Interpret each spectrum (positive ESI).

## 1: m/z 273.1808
114.0914   100.0 (C6H12NO+), 241.1547   21.7 (C12H21N2O3+ (CH4O lost)), 111.0441   11.1 (C6H7O2+), 273.1810   10.4 (C13H25N2O4+ (precursor)), 224.1283   7.8 (C12H18NO3+ (CH7NO lost)), 96.0808   5.7 (C6H10N+), 131.1179   5.4 (C6H15N2O+), 115.0753   4.8 (C6H11O2+), 206.1176   4.5 (C12H16NO2+ (CH9NO2 lost)), 143.0703   4.2 (C7H11O3+)
Interpretation: C13H25N2O4+; most likely C13H24N2O4 as [M+H]+. No structure assigned. Elutes at 3.9 min.
Possible structures for C13H24N2O4 [M+H]+ (probability): NC(=O)CCCCCNC(=O)CCCCCC(=O)O (in silico): 7% | COC(=O)CCCCC(=O)NCCCCCC(N)=O (in silico): 5% | none of these: 88%

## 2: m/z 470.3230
210.1491   100.0 (C12H20NO2+), 226.1440   40.2 (C12H20NO3+), 337.2123   30.2 (C18H29N2O4+), 198.1490   27.2 (C11H20NO2+), 100.1121   25.1 (C6H14N+), 355.2229   25.0 (C18H31N2O5+), 98.0965   24.2 (C6H12N+), 182.1542   23.8 (C11H20NO+), 228.1597   20.9 (C12H22NO3+), 470.3223   19.2 (C24H44N3O6+ (precursor))
Interpretation: C24H44N3O6+; most likely C24H43N3O6 as [M+H]+. No structure assigned. Elutes at 5.2 min.

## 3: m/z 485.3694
210.1489   100.0 (C12H20NO2+), 114.0914   60.0 (C6H12NO+), 100.1121   53.1 (C6H14N+), 209.1649   28.7 (C12H21N2O+), 337.2122   22.7, 182.1540   20.6 (C11H20NO+), 227.1755   16.2 (C12H23N2O2+), 128.0706   13.7, 354.2389   13.1 (C18H32N3O4+), 228.1595   12.0 (C12H22NO3+)
Interpretation: C25H49N4O5+; most likely C25H48N4O5 as [M+H]+. No structure assigned. This scan alone may not settle the call. Elutes at 4.6 min.

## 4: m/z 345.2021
182.1177   100.0 (C10H16NO2+), 313.1761   57.2 (C15H25N2O5+ (CH4O lost)), 281.1498   52.8 (C14H21N2O4+ (C2H8O2 lost)), 100.0393   48.0 (C4H6NO2+), 115.0390   28.4 (C5H7O3+), 100.1121   17.0 (C6H14N+), 83.0857   14.2 (C6H11+), 214.1439   13.0 (C11H20NO3+), 199.1433   8.3 (C10H19N2O2+), 200.1282   7.6 (C10H18NO3+)
Interpretation: Likely COC(=O)CCC(=O)NCCCCCCNC(=O)CCC(=O)OC (C16H28N2O6, [M+H]+). Elutes at 4.8 min.
Possible structures for C16H28N2O6 [M+H]+ (probability): COC(=O)CCC(=O)NCCCCCCNC(=O)CCC(=O)OC: 71% | none of these: 29%

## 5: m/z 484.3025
114.0914   100.0 (C6H12NO+), 98.0965   77.5 (C6H12N+), 226.1440   33.0 (C12H20NO3+), 210.1490   23.4 (C12H20NO2+), 242.1388   19.2 (C12H20NO4+), 337.2121   6.8 (C18H29N2O4+), 128.0707   6.1, 355.2216   5.9, 182.1540   5.7 (C11H20NO+), 84.0809   5.4 (C5H10N+)
Interpretation: Tentative composition C24H42N3O7+. Elutes at 5.0 min.

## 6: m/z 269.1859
142.1228   100.0 (C8H16NO+), 100.1121   51.1 (C6H14N+), 210.1490   23.5 (C12H20NO2+ (C2H5NO lost)), 269.1865   22.3 (C14H25N2O3+ (precursor)), 228.1597   10.3 (C12H22NO3+ (C2H3N lost)), 83.0857   10.2 (C6H11+), 182.1540   9.4 (C11H20NO+ (C3H5NO2 lost))
Interpretation: Tentative composition C14H25N2O3+. Elutes at 3.9 min.

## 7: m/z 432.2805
89.0598   100.0 (C4H9O2+), 133.0859   69.3 (C6H13O3+), 177.1122   18.5 (C8H17O4+), 415.2539   16.8 (C18H39O10+ (NH3 lost)), 87.0442   5.8 (C4H7O2+), 221.1383   3.2
Interpretation: Likely Nonaethylene glycol, OCCOCCOCCOCCOCCOCCOCCOCCOCCO (C18H38O10, [M+NH4]+). Likely class: Organooxygen compounds. Elutes at 3.8 min.
Possible structures for C18H38O10 [M+NH4]+ (probability): Nonaethylene glycol, OCCOCCOCCOCCOCCOCCOCCOCCOCCO: 88% | none of these: 12%

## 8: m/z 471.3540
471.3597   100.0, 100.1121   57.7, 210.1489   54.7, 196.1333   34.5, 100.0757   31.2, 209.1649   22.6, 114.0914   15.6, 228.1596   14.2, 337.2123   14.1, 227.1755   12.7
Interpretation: By mass alone: 114.0914 C6H12NO+, 100.1121 C6H14N+, 100.0757 C5H10NO+. Ranked ion formulas (unconfirmed): C24H47N4O5+ 0.46. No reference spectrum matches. Elutes at 4.2 min.

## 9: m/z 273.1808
114.0914   100.0 (C6H12NO+), 241.1548   20.1 (C12H21N2O3+ (CH4O lost)), 111.0441   11.2 (C6H7O2+), 273.1810   11.0 (C13H25N2O4+ (precursor)), 224.1283   8.0 (C12H18NO3+ (CH7NO lost)), 128.1070   6.2 (C7H14NO+), 96.0808   5.7 (C6H10N+), 131.1179   4.9 (C6H15N2O+), 115.0753   4.6 (C6H11O2+), 206.1176   4.5 (C12H16NO2+ (CH9NO2 lost))
Interpretation: C13H25N2O4+; most likely C13H24N2O4 as [M+H]+. No structure assigned. Likely class: Fatty Acyls. Elutes at 3.8 min.
Possible structures for C13H24N2O4 [M+H]+ (probability): NC(=O)CCCCCNC(=O)CCCCCC(=O)O (in silico): 7% | COC(=O)CCCCC(=O)NCCCCCC(N)=O (in silico): 5% | none of these: 88%

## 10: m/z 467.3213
210.1490   100.0 (C12H20NO2+), 467.3232   89.9 (C24H43N4O5+ (precursor)), 114.0914   72.7 (C6H12NO+), 449.3126   47.0 (C24H41N4O4+ (H2O lost)), 182.1540   24.2 (C11H20NO+), 100.1121   23.6 (C6H14N+), 337.2124   21.2 (C18H29N2O4+), 209.1650   20.0 (C12H21N2O+), 128.0707   16.2, 354.2390   13.8 (C18H32N3O4+)
Interpretation: C24H43N4O5+; most likely C24H42N4O5 as [M+H]+. No structure assigned. Elutes at 4.6 min.

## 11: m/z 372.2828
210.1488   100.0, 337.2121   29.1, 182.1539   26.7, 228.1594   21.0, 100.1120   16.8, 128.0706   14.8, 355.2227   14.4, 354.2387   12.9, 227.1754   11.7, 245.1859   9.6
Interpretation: By mass alone: 100.1120 C6H14N+. No confident formula. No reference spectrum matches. Elutes at 3.9 min.

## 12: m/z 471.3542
471.3546   100.0 (C24H47N4O5+ (precursor)), 100.1121   34.5 (C6H14N+), 210.1490   24.8 (C12H20NO2+), 209.1650   15.8 (C12H21N2O+), 453.3444   9.3 (C24H45N4O4+ (H2O lost)), 182.1540   5.4 (C11H20NO+), 227.1755   5.2 (C12H23N2O2+), 228.1597   4.3 (C12H22NO3+), 245.1862   4.3 (C12H25N2O3+), 337.2121   3.4
Interpretation: [M+H]+ of C24H46N4O5; a weak lead is NCCCCCCNC(=O)CCCCC(=O)NCCCCCCNC(=O)CCCCC(=O)O or something close to it. Elutes at 3.9 min.
Possible structures for C24H46N4O5 [M+H]+ (probability): NCCCCCCNC(=O)CCCCC(=O)NCCCCCCNC(=O)CCCCC(=O)O: 40% | none of these: 60%

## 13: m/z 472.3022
210.1489   100.0 (C12H20NO2+), 178.0863   41.7 (C10H12NO2+), 101.0597   37.1 (C5H9O2+), 472.2999   32.8 (C23H42N3O7+ (precursor)), 86.0601   31.2 (C4H8NO+), 182.1540   27.5 (C11H20NO+), 228.1230   24.0 (C11H18NO4+), 337.2122   23.8 (C18H29N2O4+), 228.1593   22.4 (C12H22NO3+), 150.0914   21.0 (C9H12NO+)
Interpretation: C23H42N3O7+; most likely C23H41N3O7 as [M+H]+. No structure assigned. Elutes at 5.0 min.

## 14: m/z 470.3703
453.3434   100.0 (C24H45N4O4+ (NH3 lost)), 435.3329   26.5 (C24H43N4O3+ (H2O + NH3 lost)), 209.1648   23.3 (C12H21N2O+), 210.1488   22.3 (C12H20NO2+), 100.1120   19.3 (C6H14N+), 226.1913   8.4 (C12H24N3O+), 336.2280   7.9, 182.1539   5.2 (C11H20NO+), 326.2802   4.4 (C18H36N3O2+)
Interpretation: Tentatively O=C1CCCCC(=O)NCCCCCCNC(=O)CCCCC(=O)NCCCCCCN1 (C24H44N4O4, [M+NH4]+). Likely class: Lactams. Elutes at 4.7 min.
Possible structures for C24H44N4O4 [M+NH4]+ (probability): O=C1CCCCC(=O)NCCCCCCNC(=O)CCCCC(=O)NCCCCCCN1: 68% | none of these: 32%

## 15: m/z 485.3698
114.0914   100.0 (C6H12NO+), 210.1489   93.3 (C12H20NO2+), 100.1121   30.4 (C6H14N+), 467.3218   23.2, 241.1547   22.5 (C12H21N2O3+), 182.1540   21.7 (C11H20NO+), 337.2122   21.4, 228.1595   18.1 (C12H22NO3+), 485.3719   17.0 (C25H49N4O5+ (precursor)), 128.0706   14.2
Interpretation: C25H49N4O5+; most likely C25H48N4O5 as [M+H]+. No structure assigned. This scan alone may not settle the call. Elutes at 4.4 min.

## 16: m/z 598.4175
210.1488   100.0 (C12H20NO2+), 598.4173   36.7 (C30H56N5O7+ (precursor)), 182.1539   21.7 (C11H20NO+), 337.2121   20.1 (C18H29N2O4+), 209.1649   19.0 (C12H21N2O+), 100.1120   18.8 (C6H14N+), 228.1595   16.7 (C12H22NO3+), 580.4068   15.6 (C30H54N5O6+ (H2O lost)), 128.0706   12.9, 227.1754   11.4 (C12H23N2O2+)
Interpretation: C30H56N5O7+; most likely C30H55N5O7 as [M+H]+. No structure assigned. Elutes at 4.9 min.

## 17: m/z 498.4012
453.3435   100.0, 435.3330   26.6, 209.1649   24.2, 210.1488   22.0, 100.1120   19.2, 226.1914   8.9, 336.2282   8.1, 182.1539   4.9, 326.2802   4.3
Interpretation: Neutral losses: C2H7N to 453.3435. By mass alone: 100.1120 C6H14N+. No confident formula. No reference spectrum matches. Elutes at 4.6 min.

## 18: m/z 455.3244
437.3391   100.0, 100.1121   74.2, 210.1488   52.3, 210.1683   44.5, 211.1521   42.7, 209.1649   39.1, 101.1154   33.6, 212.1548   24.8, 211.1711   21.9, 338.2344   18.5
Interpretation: Tentative composition C23H43N4O5+. This scan alone may not settle the call. Elutes at 4.6 min.

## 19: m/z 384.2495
210.1489   100.0 (C12H20NO2+), 355.2228   49.2 (C18H31N2O5+ (CH3N lost)), 337.2122   36.1 (C18H29N2O4+ (CH5NO lost)), 228.1596   26.0 (C12H22NO3+), 256.2020   24.5 (C13H26N3O2+), 182.1540   22.4 (C11H20NO+), 112.1121   15.6 (C7H14N+), 98.0965   13.6 (C6H12N+), 128.0706   12.8, 100.1121   10.8 (C6H14N+)
Interpretation: Tentative composition C19H34N3O5+. Elutes at 4.3 min.

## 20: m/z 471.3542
471.3545   100.0 (C24H47N4O5+ (precursor)), 100.1121   38.6 (C6H14N+), 210.1489   26.8 (C12H20NO2+), 209.1649   17.9 (C12H21N2O+), 453.3439   10.1 (C24H45N4O4+ (H2O lost)), 182.1540   5.8 (C11H20NO+), 227.1756   5.7 (C12H23N2O2+), 228.1596   5.1 (C12H22NO3+), 245.1861   4.6 (C12H25N2O3+), 337.2122   3.3
Interpretation: [M+H]+ of C24H46N4O5; a weak lead is NCCCCCCNC(=O)CCCCC(=O)NCCCCCCNC(=O)CCCCC(=O)O or something close to it. Elutes at 3.8 min.
Possible structures for C24H46N4O5 [M+H]+ (probability): NCCCCCCNC(=O)CCCCC(=O)NCCCCCCNC(=O)CCCCC(=O)O: 40% | none of these: 60%

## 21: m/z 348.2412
348.2415   100.0 (C17H35ClN3O2+ (precursor)), 100.1120   50.5 (C6H14N+), 232.1099   36.2 (C11H19ClNO2+), 204.1150   24.2 (C10H19ClNO+), 209.1648   16.8, 227.1754   7.7 (C12H23N2O2+), 122.0731   4.3 (C5H13ClN+), 117.1386   3.0 (C6H17N2+), 330.2310   2.9 (C17H33ClN3O+ (H2O lost)), 83.0856   2.1 (C6H11+)
Interpretation: Tentative composition C17H35ClN3O2+. Elutes at 4.5 min.
Possible structures for C17H34ClN3O2 [M+H]+ (probability): NCCCCCCNC(=O)CCCCC(=O)NCCCCCCl (in silico): 17% | none of these: 83%

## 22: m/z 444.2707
210.1489   100.0 (C12H20NO2+), 444.2672   39.9 (C21H38N3O7+ (precursor)), 426.2564   38.4, 100.0757   28.5 (C5H10NO+), 182.0814   26.8 (C9H12NO3+), 337.2123   24.2 (C18H29N2O4+), 182.1539   24.2 (C11H20NO+), 100.1121   21.2 (C6H14N+), 228.1595   21.0 (C12H22NO3+), 245.1861   20.7 (C12H25N2O3+)
Interpretation: C21H38N3O7+; most likely C21H37N3O7 as [M+H]+. No structure assigned. Elutes at 4.2 min.

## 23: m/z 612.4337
210.1491   100.0 (C12H20NO2+), 612.4351   94.9 (C31H58N5O7+ (precursor)), 114.0915   78.2 (C6H12NO+), 128.1071   50.6 (C7H14NO+), 255.1706   32.5 (C13H23N2O3+), 100.1122   30.4 (C6H14N+), 371.3024   28.5 (C19H39N4O3+), 209.1649   26.2 (C12H21N2O+), 337.2124   21.5 (C18H29N2O4+), 481.3390   20.9 (C25H45N4O5+)
Interpretation: C31H58N5O7+; most likely C31H57N5O7 as [M+H]+. No structure assigned. Elutes at 5.2 min.

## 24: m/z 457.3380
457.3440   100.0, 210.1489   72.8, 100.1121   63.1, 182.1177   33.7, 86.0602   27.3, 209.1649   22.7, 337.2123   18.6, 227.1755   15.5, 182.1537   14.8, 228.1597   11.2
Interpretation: By mass alone: 100.1121 C6H14N+, 86.0602 C4H8NO+. No confident formula. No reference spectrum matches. Elutes at 3.9 min.

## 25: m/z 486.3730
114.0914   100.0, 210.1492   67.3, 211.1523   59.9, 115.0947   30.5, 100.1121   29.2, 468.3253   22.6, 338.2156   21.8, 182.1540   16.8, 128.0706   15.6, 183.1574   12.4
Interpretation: C25H49N4O5+; most likely C25H48N4O5 as [M+H]+. No structure assigned. The selected precursor is its M+1 isotope peak. Elutes at 4.4 min.

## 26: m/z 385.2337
226.1439   100.0 (C12H20NO3+), 353.2073   51.3 (C18H29N2O5+ (CH4O lost)), 243.1705   26.4 (C12H23N2O3+), 126.0914   25.8 (C7H12NO+), 385.2342   22.6 (C19H33N2O6+ (precursor)), 100.1121   21.7 (C6H14N+), 114.0914   16.1 (C6H12NO+), 156.0656   13.8 (C7H10NO3+), 144.0656   10.4 (C6H10NO3+), 210.1490   9.7 (C12H20NO2+)
Interpretation: C19H33N2O6+; most likely C19H32N2O6 as [M+H]+. No structure assigned. Elutes at 5.3 min.

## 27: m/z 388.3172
324.2646   100.0 (C18H34N3O2+ (C2H8O2 lost)), 100.1120   47.5 (C6H14N+), 227.1754   30.9 (C12H23N2O2+), 209.1649   29.6 (C12H21N2O+), 98.0965   25.0 (C6H12N+), 356.2909   15.8 (C19H38N3O3+ (CH4O lost))
Interpretation: C20H42N3O4+; most likely C20H41N3O4 as [M+H]+. No structure assigned. Elutes at 4.2 min.

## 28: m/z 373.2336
114.0914   100.0 (C6H12NO+), 100.0757   57.4 (C5H10NO+), 242.1387   39.3 (C12H20NO4+), 196.1332   29.8 (C11H18NO2+), 373.2336   29.0 (C18H33N2O6+ (precursor)), 192.1020   27.3 (C11H14NO2+), 115.0753   17.9 (C6H11O2+), 210.1128   14.8 (C11H16NO3+), 210.1487   14.6 (C12H20NO2+), 323.1967   12.3 (C17H27N2O4+ (CH6O2 lost))
Interpretation: [M+H]+ of C18H32N2O6; a weak lead is O=C(O)CCCCCNC(=O)CCCCC(=O)NCCCCCC(=O)O or something close to it. Elutes at 4.9 min.

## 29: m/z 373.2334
114.0914   100.0 (C6H12NO+), 210.1489   87.3 (C12H20NO2+), 337.2122   28.0 (C18H29N2O4+ (2 H2O lost)), 182.1540   26.4 (C11H20NO+), 228.1595   22.3 (C12H22NO3+), 355.2228   21.9 (C18H31N2O5+ (H2O lost)), 373.2334   21.3 (C18H33N2O6+ (precursor)), 242.1387   14.3 (C12H20NO4+), 100.1121   14.1 (C6H14N+), 128.0706   10.2
Interpretation: [M+H]+ of C18H32N2O6; a weak lead is O=C(O)CCCCC(=O)NCCCCCCNC(=O)CCCCC(=O)O or something close to it. Likely class: Carboxylic acids and derivatives. Elutes at 4.5 min.
Possible structures for C18H32N2O6 [M+H]+ (probability): O=C(O)CCCCC(=O)NCCCCCCNC(=O)CCCCC(=O)O: 25% | none of these: 75%

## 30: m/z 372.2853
210.1488   100.0 (C12H20NO2+), 372.2864   38.4 (C19H38N3O4+ (precursor)), 100.1120   33.8 (C6H14N+), 337.2121   30.8, 182.1539   26.4 (C11H20NO+), 228.1595   20.8 (C12H22NO3+), 355.2228   16.0, 128.0706   14.8, 354.2386   14.4, 227.1754   14.2 (C12H23N2O2+)
Interpretation: Tentative composition C19H38N3O4+. Elutes at 4.0 min.

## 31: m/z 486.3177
210.1490   100.0 (C12H20NO2+), 114.0914   98.3 (C6H12NO+), 486.3180   53.6 (C24H44N3O7+ (precursor)), 337.2123   32.4 (C18H29N2O4+), 355.2229   25.9 (C18H31N2O5+), 468.3074   24.5 (C24H42N3O6+ (H2O lost)), 228.1596   22.6 (C12H22NO3+), 182.1540   22.4 (C11H20NO+), 100.1121   15.5 (C6H14N+), 245.1861   12.9 (C12H25N2O3+)
Interpretation: [M+H]+ of C24H43N3O7; a weak lead is O=C(O)CCCCCNC(=O)CCCCCNC(=O)CCCCCNC(=O)CCCCC(=O)O or something close to it. Likely class: Carboxylic acids and derivatives. Elutes at 5.0 min.
Possible structures for C24H43N3O7 [M+H]+ (probability): O=C(O)CCCCCNC(=O)CCCCCNC(=O)CCCCCNC(=O)CCCCC(=O)O: 18% | none of these: 82%

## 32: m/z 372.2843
210.1489   100.0 (C12H20NO2+), 337.2122   31.2, 182.1539   26.9 (C11H20NO+), 100.1120   22.3 (C6H14N+), 228.1595   21.3 (C12H22NO3+), 355.2228   15.1, 354.2388   14.9, 128.0706   14.6, 372.2869   14.4 (C19H38N3O4+ (precursor)), 227.1754   12.6 (C12H23N2O2+)
Interpretation: Tentative composition C19H38N3O4+. Elutes at 4.0 min.

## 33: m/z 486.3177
114.0914   100.0 (C6H12NO+), 210.1489   95.6 (C12H20NO2+), 486.3175   49.3 (C24H44N3O7+ (precursor)), 337.2122   30.0 (C18H29N2O4+), 468.3071   23.1 (C24H42N3O6+ (H2O lost)), 355.2228   22.9 (C18H31N2O5+), 228.1596   21.9 (C12H22NO3+), 182.1540   20.2 (C11H20NO+), 100.1121   15.0 (C6H14N+), 245.1859   13.5 (C12H25N2O3+)
Interpretation: [M+H]+ of C24H43N3O7; a weak lead is O=C(O)CCCCCNC(=O)CCCCCNC(=O)CCCCCNC(=O)CCCCC(=O)O or something close to it. Likely class: Carboxylic acids and derivatives. Elutes at 4.9 min.
Possible structures for C24H43N3O7 [M+H]+ (probability): O=C(O)CCCCCNC(=O)CCCCCNC(=O)CCCCCNC(=O)CCCCC(=O)O: 18% | none of these: 82%

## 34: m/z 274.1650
114.0914   100.0 (C6H12NO+), 224.1283   44.8 (C12H18NO3+ (CH6O2 lost)), 96.0808   36.5 (C6H10N+), 256.1544   33.6 (C13H22NO4+ (H2O lost)), 206.1176   28.3 (C12H16NO2+ (CH8O3 lost)), 228.1596   26.3 (C12H22NO3+ (CH2O2 lost)), 129.0910   21.5 (C7H13O2+), 178.1227   9.4 (C11H16NO+ (C2H8O4 lost)), 274.1648   7.9 (C13H24NO5+ (precursor)), 146.1176   6.8 (C7H16NO2+)
Interpretation: Tentatively 6-[(6-methoxy-6-oxohexyl)amino]-6-oxohexanoic acid, COC(=O)CCCCCNC(=O)CCCCC(=O)O (C13H23NO5, [M+H]+). Likely class: Fatty Acyls. Elutes at 5.0 min.
Possible structures for C13H23NO5 [M+H]+ (probability): 6-[(6-methoxy-6-oxohexyl)amino]-6-oxohexanoic acid, COC(=O)CCCCCNC(=O)CCCCC(=O)O: 67% | none of these: 33%

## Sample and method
Source given for the study: environmental samples
Instrument: Q Exactive
Study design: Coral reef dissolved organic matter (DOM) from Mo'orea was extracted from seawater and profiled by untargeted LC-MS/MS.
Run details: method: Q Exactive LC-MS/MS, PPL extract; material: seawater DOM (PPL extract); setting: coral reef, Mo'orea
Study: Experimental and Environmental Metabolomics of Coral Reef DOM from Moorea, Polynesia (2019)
